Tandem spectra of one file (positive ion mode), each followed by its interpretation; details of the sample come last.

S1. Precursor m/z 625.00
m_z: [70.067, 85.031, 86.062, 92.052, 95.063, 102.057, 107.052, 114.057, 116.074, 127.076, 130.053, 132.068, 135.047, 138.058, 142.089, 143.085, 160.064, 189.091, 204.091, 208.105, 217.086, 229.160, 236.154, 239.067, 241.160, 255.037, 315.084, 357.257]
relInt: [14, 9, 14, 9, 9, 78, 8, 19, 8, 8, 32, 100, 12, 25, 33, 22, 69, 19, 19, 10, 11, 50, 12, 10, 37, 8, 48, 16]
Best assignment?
Reads as inorganic or metal-containing ion. This scan alone may not settle the call. RT = 0.5 min

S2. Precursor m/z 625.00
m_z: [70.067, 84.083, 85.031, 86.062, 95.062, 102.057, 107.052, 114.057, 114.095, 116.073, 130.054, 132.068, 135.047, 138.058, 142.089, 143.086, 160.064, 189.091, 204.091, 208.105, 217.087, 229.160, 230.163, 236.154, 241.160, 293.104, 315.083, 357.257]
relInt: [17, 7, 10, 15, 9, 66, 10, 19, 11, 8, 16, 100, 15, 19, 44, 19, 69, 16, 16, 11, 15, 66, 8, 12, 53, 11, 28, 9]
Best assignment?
Reads as inorganic or metal-containing ion. This scan alone may not settle the call. RT = 0.5 min

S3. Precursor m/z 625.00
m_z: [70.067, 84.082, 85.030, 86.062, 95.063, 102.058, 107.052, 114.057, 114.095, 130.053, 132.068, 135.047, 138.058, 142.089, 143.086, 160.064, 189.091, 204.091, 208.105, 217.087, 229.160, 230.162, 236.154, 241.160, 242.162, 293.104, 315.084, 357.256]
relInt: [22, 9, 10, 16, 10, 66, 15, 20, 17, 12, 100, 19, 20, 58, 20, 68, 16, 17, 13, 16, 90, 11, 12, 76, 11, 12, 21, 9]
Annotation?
Reads as inorganic or metal-containing ion. This scan alone may not settle the call. RT = 0.5 min

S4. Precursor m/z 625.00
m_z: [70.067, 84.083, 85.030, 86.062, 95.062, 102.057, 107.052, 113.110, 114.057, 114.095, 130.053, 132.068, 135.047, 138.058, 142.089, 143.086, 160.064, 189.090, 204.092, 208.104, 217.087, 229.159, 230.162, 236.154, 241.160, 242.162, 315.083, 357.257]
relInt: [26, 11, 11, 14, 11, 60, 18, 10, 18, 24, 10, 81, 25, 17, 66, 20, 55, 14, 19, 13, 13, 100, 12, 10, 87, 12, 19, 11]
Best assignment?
Reads as inorganic or metal-containing ion. This scan alone may not settle the call. RT = 0.5 min

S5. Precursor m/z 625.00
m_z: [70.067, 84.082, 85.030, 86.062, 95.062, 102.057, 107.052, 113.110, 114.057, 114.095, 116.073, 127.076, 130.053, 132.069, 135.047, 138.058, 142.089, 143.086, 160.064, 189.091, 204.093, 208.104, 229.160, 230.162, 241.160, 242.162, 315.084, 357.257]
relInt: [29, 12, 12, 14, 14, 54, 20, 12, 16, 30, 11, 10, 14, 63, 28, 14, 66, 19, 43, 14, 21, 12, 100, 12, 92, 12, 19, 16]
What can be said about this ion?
Reads as inorganic or metal-containing ion. This scan alone may not settle the call. RT = 0.5 min

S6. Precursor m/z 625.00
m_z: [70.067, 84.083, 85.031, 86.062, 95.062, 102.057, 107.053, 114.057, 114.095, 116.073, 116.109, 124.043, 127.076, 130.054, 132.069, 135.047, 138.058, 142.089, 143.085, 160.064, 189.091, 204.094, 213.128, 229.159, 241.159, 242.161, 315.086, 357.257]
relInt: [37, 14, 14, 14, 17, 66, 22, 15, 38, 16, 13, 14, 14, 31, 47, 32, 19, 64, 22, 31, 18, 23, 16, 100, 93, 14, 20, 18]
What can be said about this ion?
Reads as inorganic or metal-containing ion. This scan alone may not settle the call. RT = 0.5 min

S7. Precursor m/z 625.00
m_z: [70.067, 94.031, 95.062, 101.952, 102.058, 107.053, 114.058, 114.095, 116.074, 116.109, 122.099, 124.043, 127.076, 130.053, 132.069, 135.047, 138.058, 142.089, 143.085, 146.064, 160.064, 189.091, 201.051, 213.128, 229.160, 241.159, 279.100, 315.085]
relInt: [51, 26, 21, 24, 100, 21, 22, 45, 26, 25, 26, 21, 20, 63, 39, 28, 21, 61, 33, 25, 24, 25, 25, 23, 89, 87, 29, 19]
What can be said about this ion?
Reads as inorganic or metal-containing ion. This scan alone may not settle the call. RT = 0.5 min

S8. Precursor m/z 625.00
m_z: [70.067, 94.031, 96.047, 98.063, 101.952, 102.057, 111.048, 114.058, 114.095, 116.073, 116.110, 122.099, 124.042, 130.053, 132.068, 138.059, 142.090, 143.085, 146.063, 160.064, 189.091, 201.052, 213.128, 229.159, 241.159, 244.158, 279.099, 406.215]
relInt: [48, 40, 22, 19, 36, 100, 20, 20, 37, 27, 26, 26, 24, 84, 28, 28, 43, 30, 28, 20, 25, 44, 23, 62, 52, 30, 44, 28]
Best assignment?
Reads as inorganic or metal-containing ion. This scan alone may not settle the call. RT = 0.5 min

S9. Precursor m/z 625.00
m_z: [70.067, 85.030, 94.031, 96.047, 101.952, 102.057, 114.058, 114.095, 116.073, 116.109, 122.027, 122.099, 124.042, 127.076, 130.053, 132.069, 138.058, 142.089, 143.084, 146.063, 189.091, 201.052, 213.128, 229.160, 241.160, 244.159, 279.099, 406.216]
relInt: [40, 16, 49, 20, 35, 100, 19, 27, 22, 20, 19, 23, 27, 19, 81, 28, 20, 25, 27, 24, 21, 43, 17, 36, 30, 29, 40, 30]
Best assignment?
Reads as inorganic or metal-containing ion. This scan alone may not settle the call. RT = 0.5 min

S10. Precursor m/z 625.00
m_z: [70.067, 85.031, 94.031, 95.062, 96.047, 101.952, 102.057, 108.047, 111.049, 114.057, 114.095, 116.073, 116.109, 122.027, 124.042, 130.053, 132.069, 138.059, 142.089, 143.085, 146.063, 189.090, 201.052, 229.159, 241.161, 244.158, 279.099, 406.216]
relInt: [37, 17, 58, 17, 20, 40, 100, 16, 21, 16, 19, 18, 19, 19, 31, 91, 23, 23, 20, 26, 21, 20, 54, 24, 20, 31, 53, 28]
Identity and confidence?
Reads as inorganic or metal-containing ion. This scan alone may not settle the call. RT = 0.5 min

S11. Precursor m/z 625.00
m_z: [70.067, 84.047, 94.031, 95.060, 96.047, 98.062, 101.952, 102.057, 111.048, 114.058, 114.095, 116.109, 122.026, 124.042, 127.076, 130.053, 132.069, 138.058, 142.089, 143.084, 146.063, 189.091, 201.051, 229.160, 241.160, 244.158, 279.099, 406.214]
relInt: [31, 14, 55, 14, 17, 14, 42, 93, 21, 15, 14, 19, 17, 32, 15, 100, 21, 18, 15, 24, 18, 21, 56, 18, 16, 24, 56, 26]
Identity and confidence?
Reads as inorganic or metal-containing ion. This scan alone may not settle the call. RT = 0.5 min

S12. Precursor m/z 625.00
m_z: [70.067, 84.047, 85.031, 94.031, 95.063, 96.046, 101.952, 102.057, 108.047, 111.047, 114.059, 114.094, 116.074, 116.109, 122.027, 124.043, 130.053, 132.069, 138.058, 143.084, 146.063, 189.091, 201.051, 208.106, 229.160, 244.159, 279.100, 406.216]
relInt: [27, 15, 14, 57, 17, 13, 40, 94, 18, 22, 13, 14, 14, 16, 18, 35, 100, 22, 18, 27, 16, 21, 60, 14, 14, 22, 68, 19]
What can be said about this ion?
Reads as inorganic or metal-containing ion. This scan alone may not settle the call. RT = 0.5 min

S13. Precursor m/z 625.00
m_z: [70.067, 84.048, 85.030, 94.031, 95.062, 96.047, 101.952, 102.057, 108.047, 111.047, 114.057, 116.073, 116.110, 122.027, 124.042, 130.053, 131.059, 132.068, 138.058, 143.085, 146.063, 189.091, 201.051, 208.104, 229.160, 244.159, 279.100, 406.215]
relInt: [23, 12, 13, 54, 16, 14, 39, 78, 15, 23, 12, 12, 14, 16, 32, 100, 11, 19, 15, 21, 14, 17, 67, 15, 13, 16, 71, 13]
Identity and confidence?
Reads as inorganic or metal-containing ion. This scan alone may not settle the call. RT = 0.5 min

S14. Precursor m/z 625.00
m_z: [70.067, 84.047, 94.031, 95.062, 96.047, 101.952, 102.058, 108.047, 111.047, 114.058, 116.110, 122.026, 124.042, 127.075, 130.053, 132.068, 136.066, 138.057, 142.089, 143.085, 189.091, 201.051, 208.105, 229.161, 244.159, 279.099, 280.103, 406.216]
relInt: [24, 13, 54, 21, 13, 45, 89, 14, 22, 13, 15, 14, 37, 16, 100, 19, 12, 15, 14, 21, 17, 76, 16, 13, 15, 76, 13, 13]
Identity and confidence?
Reads as inorganic or metal-containing ion. This scan alone may not settle the call. RT = 0.5 min

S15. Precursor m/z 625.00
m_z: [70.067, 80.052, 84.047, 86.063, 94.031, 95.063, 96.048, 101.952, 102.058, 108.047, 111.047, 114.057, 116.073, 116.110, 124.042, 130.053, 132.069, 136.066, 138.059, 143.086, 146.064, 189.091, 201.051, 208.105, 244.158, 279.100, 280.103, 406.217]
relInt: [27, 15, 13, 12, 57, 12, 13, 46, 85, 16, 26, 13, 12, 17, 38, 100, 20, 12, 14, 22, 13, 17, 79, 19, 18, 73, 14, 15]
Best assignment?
Reads as inorganic or metal-containing ion. This scan alone may not settle the call. RT = 0.5 min

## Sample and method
Source given for the study: cover crops
This injection: setting: hydroponic; material: root exudate; method: UPLC T3 column, positive mode, Q-TOF DIA
Dataset: CoverCrop RootExudates LCMS/MS DIA
